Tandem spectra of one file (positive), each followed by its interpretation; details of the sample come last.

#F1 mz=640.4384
strong (>30%): 81.070 [C6H9+] 93.070 [C7H9+] 105.070 [C8H9+] 107.086 [C8H11+] 109.101 [C8H13+] 119.086 [C9H11+] 121.101 [C9H13+] 131.086 [C10H11+] 133.101 [C10H13+] 143.086 [C11H11+] 145.101 [C11H13+] 147.117 [C11H15+] 157.101 [C12H13+] 159.117 [C12H15+] 171.117 [C13H15+] 173.133 [C13H17+] 175.148 [C13H19+] 183.117 [C14H15+] 197.133 [C15H17+]
medium (5-30%): 79.054 [C6H7+] 91.054 [C7H7+] 95.049 [C6H7O+] 95.086 [C7H11+] 123.080 [C8H11O+] 135.117 [C10H15+] 149.096 [C10H13O+] 169.102 [C13H13+] 185.133 [C14H17+] 187.148 [C14H19+] 195.117 [C15H15+] 199.148 [C15H19+] 209.133 [C16H17+] 211.148 [C16H19+] 223.148 [C17H19+] 338.261 [C24H34O+•] 568.428 [C40H56O2+•]
ID: Ion formula probably C42H58NO4+. Eluted at 6.0 min.

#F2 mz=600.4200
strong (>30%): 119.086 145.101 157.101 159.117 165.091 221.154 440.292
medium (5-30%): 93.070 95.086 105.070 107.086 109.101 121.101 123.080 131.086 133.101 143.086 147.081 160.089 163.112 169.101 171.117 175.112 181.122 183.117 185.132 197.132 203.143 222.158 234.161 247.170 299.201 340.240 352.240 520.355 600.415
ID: Small ions: 171.117 C13H15+, 169.101 C13H13+, 163.112 C11H15O+, 159.117 C12H15+, 157.101 C12H13+, 145.101 C11H13+, 143.086 C11H11+, 133.101 C10H13+, 131.086 C10H11+, 121.101 C9H13+, 119.086 C9H11+, 109.101 C8H13+, 107.086 C8H11+, 105.070 C8H9+, 95.086 C7H11+, 93.070 C7H9+. No confident formula. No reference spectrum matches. Eluted at 5.8 min.

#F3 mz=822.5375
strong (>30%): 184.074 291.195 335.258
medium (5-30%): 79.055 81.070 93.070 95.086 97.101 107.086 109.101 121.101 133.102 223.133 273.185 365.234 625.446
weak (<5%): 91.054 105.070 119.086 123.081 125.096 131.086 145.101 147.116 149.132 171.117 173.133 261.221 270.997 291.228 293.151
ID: Small ions: 133.102 C10H13+, 121.101 C9H13+, 109.101 C8H13+, 107.086 C8H11+, 97.101 C7H13+, 95.086 C7H11+, 93.070 C7H9+, 81.070 C6H9+, 79.055 C6H7+. No confident formula. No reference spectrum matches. Eluted at 5.7 min.

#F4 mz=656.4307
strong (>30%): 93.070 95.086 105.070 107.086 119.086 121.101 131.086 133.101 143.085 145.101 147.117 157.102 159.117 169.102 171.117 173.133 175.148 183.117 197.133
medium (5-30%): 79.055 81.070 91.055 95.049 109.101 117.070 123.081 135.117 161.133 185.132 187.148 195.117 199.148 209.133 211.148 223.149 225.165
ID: Small ions: 173.133 C13H17+, 171.117 C13H15+, 169.102 C13H13+, 161.133 C12H17+, 159.117 C12H15+, 157.102 C12H13+, 147.117 C11H15+, 145.101 C11H13+, 143.085 C11H11+, 135.117 C10H15+, 133.101 C10H13+, 131.086 C10H11+, 123.081 C8H11O+, 121.101 C9H13+, 119.086 C9H11+, 117.070 C9H9+, 109.101 C8H13+, 107.086 C8H11+, 105.070 C8H9+, 95.086 C7H11+, 95.049 C6H7O+, 93.070 C7H9+, 91.055 C7H7+, 81.070 C6H9+, 79.055 C6H7+. Ranked ion formulas (unconfirmed): C35H63NO8P+ (100% of fragment height); C42H58NO5+ (100% of fragment height). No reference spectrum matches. Eluted at 6.0 min.

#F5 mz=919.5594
strong (>30%): 581.240 [C33H33N4O6+] 599.251 [C33H35N4O7+] 859.538 [C53H71N4O6+]
medium (5-30%): 511.232 539.229 [C31H31N4O5+] 567.224 [C32H31N4O6+] 571.256 [C32H35N4O6+] 877.546 [C53H73N4O7+]
weak (<5%): 253.169 495.241 508.212 515.264 521.220 543.256 549.210 553.246 598.237 641.260
ID: Ion formula probably C55H75N4O8+. Eluted at 5.9 min.

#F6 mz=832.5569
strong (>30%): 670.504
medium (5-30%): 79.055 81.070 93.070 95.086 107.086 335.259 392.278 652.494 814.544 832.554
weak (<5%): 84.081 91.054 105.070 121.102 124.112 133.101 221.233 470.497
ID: Mass differences fit C6H10O5 to 670.504, C6H12O6 to 652.494. Small ions: 107.086 C8H11+, 95.086 C7H11+, 93.070 C7H9+, 81.070 C6H9+, 79.055 C6H7+. No confident formula. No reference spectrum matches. Eluted at 6.1 min.

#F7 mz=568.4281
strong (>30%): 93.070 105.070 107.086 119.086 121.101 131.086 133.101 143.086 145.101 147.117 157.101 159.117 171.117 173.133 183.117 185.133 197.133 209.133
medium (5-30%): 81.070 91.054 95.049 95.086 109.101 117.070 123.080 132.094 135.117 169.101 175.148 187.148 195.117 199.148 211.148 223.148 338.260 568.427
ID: Small ions: 173.133 C13H17+, 171.117 C13H15+, 169.101 C13H13+, 159.117 C12H15+, 157.101 C12H13+, 147.117 C11H15+, 145.101 C11H13+, 143.086 C11H11+, 135.117 C10H15+, 133.101 C10H13+, 131.086 C10H11+, 121.101 C9H13+, 119.086 C9H11+, 117.070 C9H9+, 109.101 C8H13+, 107.086 C8H11+, 105.070 C8H9+, 95.086 C7H11+, 95.049 C6H7O+, 93.070 C7H9+, 91.054 C7H7+, 81.070 C6H9+. Ranked ion formulas (unconfirmed): C36H59NO2P+ (100% of fragment height). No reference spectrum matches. Eluted at 6.0 min.

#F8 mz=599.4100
strong (>30%): 119.086 [C9H11+] 145.101 [C11H13+] 165.091 [C10H13O2+] 221.154 [C14H21O2+]
medium (5-30%): 81.070 [C6H9+] 93.070 [C7H9+] 95.086 [C7H11+] 97.065 [C6H9O+] 105.070 [C8H9+] 107.086 [C8H11+] 109.101 [C8H13+] 113.096 [C7H13O+] 121.101 [C9H13+] 123.081 [C8H11O+] 133.101 [C10H13+] 137.096 [C9H13O+] 139.112 [C9H15O+] 143.086 [C11H11+] 147.080 [C10H11O+] 151.076 [C9H11O2+] 155.107 [C9H15O2+] 157.101 [C12H13+] 159.117 [C12H15+] 169.101 [C13H13+] 171.117 [C13H15+] 181.123 [C11H17O2+] 183.117 [C14H15+] 197.133 [C15H17+] 203.143 [C14H19O+] 209.133 [C16H17+] 211.148 [C16H19+] 223.149 [C17H19+] 233.154 [C15H21O2+] 247.169 [C16H23O2+] 299.201 [C20H27O2+] 599.411 [C40H55O4+ (precursor)]
ID: Ion formula probably C40H55O4+. Eluted at 5.6 min.

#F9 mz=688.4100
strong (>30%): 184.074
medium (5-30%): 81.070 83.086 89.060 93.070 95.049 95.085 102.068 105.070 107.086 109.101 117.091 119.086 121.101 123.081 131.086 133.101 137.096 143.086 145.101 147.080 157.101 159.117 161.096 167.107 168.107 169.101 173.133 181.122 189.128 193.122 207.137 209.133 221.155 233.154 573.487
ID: Small ions: 173.133 C13H17+, 169.101 C13H13+, 159.117 C12H15+, 157.101 C12H13+, 145.101 C11H13+, 143.086 C11H11+, 133.101 C10H13+, 131.086 C10H11+, 123.081 C8H11O+, 121.101 C9H13+, 119.086 C9H11+, 117.091 C6H13O2+, 109.101 C8H13+, 107.086 C8H11+, 105.070 C8H9+, 95.085 C7H11+, 93.070 C7H9+, 89.060 C4H9O2+, 83.086 C6H11+, 81.070 C6H9+. Ranked ion formulas (unconfirmed): C38H58NO10+ (95% of fragment height). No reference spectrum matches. Eluted at 5.6 min.

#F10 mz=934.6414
strong (>30%): 163.112 [C11H15O+] 219.175 [C15H23O+] 415.176 [C23H27O7+] 471.239 [C27H35O7+] 527.300 [C31H43O7+]
medium (5-30%): 83.049 [C5H7O+] 107.049 [C7H7O+ hydroxybenzyl] 149.060 [C9H9O2+] 259.169 [C17H23O2+] 260.173 563.228 581.238 [C32H37O10+] 583.362 [C35H51O7+] 619.291 637.302 [C36H45O10+] 675.355 731.414
weak (<5%): 159.080 203.143 205.123 267.124 309.136 323.184 415.231 693.362
ID: [M+NH4]+ of C56H84O10, probably CC(C)(C)c1cc(CCC(=O)OCC(CO)(COC(=O)CCc2cc(C(C)(C)C)c(O)c(C(C)(C)C)c2)COC(=O)CCc2cc(C(C)(C)C)c(O)c(C(C)(C)C)c2)cc(C(C)(C)C)c1O. Eluted at 6.0 min.
Structure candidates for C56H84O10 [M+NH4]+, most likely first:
CC(C)(C)c1cc(CCC(=O)OCC(CO)(COC(=O)CCc2cc(C(C)(C)C)c(O)c(C(C)(C)C)c2)COC(=O)CCc2cc(C(C)(C)C)c(O)c(C(C)(C)C)c2)cc(C(C)(C)C)c1O, p=74%
other, p=26%

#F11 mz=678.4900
strong (>30%): 137.060 [C8H9O2+] 277.180 [C17H25O3+] 295.190 [C17H27O4+] 335.258 [C21H35O3+] 611.431 [C38H59O6+]
medium (5-30%): 79.055 [C6H7+] 81.070 [C6H9+] 93.070 [C7H9+] 95.086 [C7H11+] 107.086 [C8H11+] 109.101 [C8H13+] 111.044 [C6H7O2+] 121.101 [C9H13+] 131.085 [C10H11+] 133.102 [C10H13+] 135.117 [C10H15+] 147.117 [C11H15+] 149.097 [C10H13O+] 149.132 [C11H17+] 161.096 [C11H13O+] 161.133 [C12H17+] 175.111 [C12H15O+] 203.180 [C15H23+] 213.164 [C16H21+] 231.175 [C16H23O+] 249.185 [C16H25O2+] 351.218 [C20H31O5+] 643.456 [C39H63O7+]
weak (<5%): 109.065 119.085 125.060 137.133 163.112 175.148 205.196 221.190
ID: Likely formula C39H64O8 ([M+NH4]+, ion C39H68NO8+). Eluted at 5.9 min.

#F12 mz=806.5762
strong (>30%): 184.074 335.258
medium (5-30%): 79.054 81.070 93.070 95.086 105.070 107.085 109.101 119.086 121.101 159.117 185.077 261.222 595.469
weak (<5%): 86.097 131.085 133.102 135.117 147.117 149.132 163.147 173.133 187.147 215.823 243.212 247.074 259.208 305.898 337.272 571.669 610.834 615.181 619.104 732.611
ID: Small ions: 159.117 C12H15+, 121.101 C9H13+, 119.086 C9H11+, 109.101 C8H13+, 107.085 C8H11+, 105.070 C8H9+, 95.086 C7H11+, 93.070 C7H9+, 81.070 C6H9+, 79.054 C6H7+. No confident formula. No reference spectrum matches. Eluted at 6.2 min.

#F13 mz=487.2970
strong (>30%): 263.047 [C13H12O4P+] 319.109 [C17H20O4P+] 375.172 [C21H28O4P+]
medium (5-30%): 431.235 [C25H36O4P+]
weak (<5%): 487.296 [C29H44O4P+ (precursor)]
ID: Tentatively CC(C)(C)c1cc2c(c(C(C)(C)C)c1)OP(=O)(O)Oc1c(cc(C(C)(C)C)cc1C(C)(C)C)C2 (C29H43O4P, [M+H]+). Eluted at 5.6 min.
Structure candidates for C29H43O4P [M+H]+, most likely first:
CC(C)(C)c1cc2c(c(C(C)(C)C)c1)OP(=O)(O)Oc1c(cc(C(C)(C)C)cc1C(C)(C)C)C2, p=54%
CC(C)(C)c1ccc2c(C(C)(C)C)c1Cc1c(C(C)(C)C)ccc(c1C(C)(C)C)OP(=O)(O)O2, p=4%
COP1(=O)Oc2c(cc(C(C)(C)C)cc2C(C)(C)C)-c2cc(C(C)(C)C)cc(C(C)(C)C)c2O1, p=4%
CC(C)(C)c1cc2c(c(C(C)(C)C)c1)Cc1c(cc(C(C)(C)C)cc1C(C)(C)C)OP(=O)(O)O2, p=4%
other, p=34%

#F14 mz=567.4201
strong (>30%): 119.086 [C9H11+] 121.101 [C9H13+] 133.101 [C10H13+] 145.101 [C11H13+] 165.091 [C10H13O2+] 221.154 [C14H21O2+]
medium (5-30%): 81.070 [C6H9+] 93.070 [C7H9+] 95.086 [C7H11+] 105.070 [C8H9+] 107.085 [C8H11+] 109.101 [C8H13+] 123.081 [C8H11O+] 123.117 [C9H15+] 131.086 [C10H11+] 135.117 [C10H15+] 137.097 [C9H13O+] 143.086 [C11H11+] 147.081 [C10H11O+] 147.117 [C11H15+] 157.101 [C12H13+] 159.117 [C12H15+] 161.132 [C12H17+] 163.111 [C11H15O+] 169.101 [C13H13+] 171.118 [C13H15+] 173.133 [C13H17+] 175.148 [C13H19+] 181.123 [C11H17O2+] 183.117 [C14H15+] 185.132 [C14H17+] 197.133 [C15H17+] 203.143 [C14H19O+] 211.149 [C16H19+] 475.357 [C33H47O2+] 567.418 [C40H55O2+ (precursor)]
ID: Likely formula C40H54O2 ([M+H]+, ion C40H55O2+). Eluted at 5.9 min.
Structure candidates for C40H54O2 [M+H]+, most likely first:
Diatoxanthin, CC(C#CC1=C(C)CC(O)CC1(C)C)=CC=CC(C)=CC=CC=C(C)C=CC=C(C)C=CC1=C(C)CC(O)CC1(C)C, p=7%
CC(C#CC1=C(C)CCCC1(C)C)=CC=CC(C)=CC=CC=C(C)C=CC=C(C)C=CC12OC(CC1(C)C)CC2(C)O (in silico), p=3%
other, p=90%

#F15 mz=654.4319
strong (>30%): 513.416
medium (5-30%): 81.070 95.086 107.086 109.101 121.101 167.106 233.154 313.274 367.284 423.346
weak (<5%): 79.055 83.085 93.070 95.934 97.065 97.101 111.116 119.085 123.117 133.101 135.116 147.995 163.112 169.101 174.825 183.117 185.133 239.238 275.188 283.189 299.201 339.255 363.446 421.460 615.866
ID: Small ions: 121.101 C9H13+, 109.101 C8H13+, 107.086 C8H11+, 95.086 C7H11+, 81.070 C6H9+. Ranked ion formulas (unconfirmed): C32H65NO10P+ (91% of fragment height). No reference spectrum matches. Eluted at 5.6 min.

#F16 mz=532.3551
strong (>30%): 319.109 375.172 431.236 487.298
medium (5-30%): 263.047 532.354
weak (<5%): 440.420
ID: Mass differences fit C2H7N to 487.298. Ranked ion formulas (unconfirmed): C31H51NO4P+ (78% of fragment height). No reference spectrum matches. Eluted at 5.8 min.

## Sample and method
Species: Cucumis melo
Mass spectrometer: Q Exactive
Run details: material: leaf 2; treatment: Pseudomonas 1606
Study: bacterized plants
